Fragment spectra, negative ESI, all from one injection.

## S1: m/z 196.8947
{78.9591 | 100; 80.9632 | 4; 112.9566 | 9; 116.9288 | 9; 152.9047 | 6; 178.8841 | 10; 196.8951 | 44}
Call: Likely inorganic or metal-containing ion. Retention 2.3 min. Energy setting: 60.

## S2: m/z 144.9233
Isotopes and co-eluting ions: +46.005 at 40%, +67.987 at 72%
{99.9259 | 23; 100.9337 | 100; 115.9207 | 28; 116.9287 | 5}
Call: Likely inorganic or metal-containing ion. Retention 2.3 min. Energy setting: 60.

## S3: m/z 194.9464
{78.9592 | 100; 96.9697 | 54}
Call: Likely inorganic or metal-containing ion. Retention 2.3 min. Energy setting: 60.

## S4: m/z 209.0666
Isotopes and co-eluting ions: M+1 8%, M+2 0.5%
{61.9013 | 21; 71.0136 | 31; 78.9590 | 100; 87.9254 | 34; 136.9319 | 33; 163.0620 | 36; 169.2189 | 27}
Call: Ion formula C7H13O7-; adduct and structure open. Much of the strong signal is not assigned to this ion. Retention 2.3 min. Energy setting: 60.

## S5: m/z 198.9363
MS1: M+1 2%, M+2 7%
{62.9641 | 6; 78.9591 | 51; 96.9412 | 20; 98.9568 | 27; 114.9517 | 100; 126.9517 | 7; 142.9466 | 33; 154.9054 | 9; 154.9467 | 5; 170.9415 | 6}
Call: Likely inorganic or metal-containing ion. Retention 2.3 min. Energy setting: 60.

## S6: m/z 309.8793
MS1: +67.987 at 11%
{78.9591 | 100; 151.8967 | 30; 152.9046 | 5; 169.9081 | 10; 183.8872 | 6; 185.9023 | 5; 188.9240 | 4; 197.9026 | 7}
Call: Likely inorganic or metal-containing ion. Retention 2.3 min. Energy setting: 60.

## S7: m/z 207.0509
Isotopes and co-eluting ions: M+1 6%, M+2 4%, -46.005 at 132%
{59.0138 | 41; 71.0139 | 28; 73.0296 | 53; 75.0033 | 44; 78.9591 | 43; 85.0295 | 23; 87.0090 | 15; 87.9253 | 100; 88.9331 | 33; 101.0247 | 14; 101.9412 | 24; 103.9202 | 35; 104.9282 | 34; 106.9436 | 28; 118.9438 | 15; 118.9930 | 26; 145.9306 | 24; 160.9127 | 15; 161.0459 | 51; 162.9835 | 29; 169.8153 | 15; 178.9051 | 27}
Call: Ion formula C7H11O7-; adduct and structure open. Much of the strong signal is not assigned to this ion. Retention 2.3 min. Energy setting: 60.

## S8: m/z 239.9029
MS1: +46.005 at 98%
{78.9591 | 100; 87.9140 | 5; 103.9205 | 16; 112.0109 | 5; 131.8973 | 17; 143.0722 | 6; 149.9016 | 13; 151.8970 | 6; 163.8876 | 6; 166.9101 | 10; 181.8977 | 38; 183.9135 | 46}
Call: Likely inorganic or metal-containing ion. Retention 2.4 min. Energy setting: 60.

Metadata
Mass spectrometer: Thermo Q Exactive Orbitrap
Run type: pooled QC
Method: negative mode
Sample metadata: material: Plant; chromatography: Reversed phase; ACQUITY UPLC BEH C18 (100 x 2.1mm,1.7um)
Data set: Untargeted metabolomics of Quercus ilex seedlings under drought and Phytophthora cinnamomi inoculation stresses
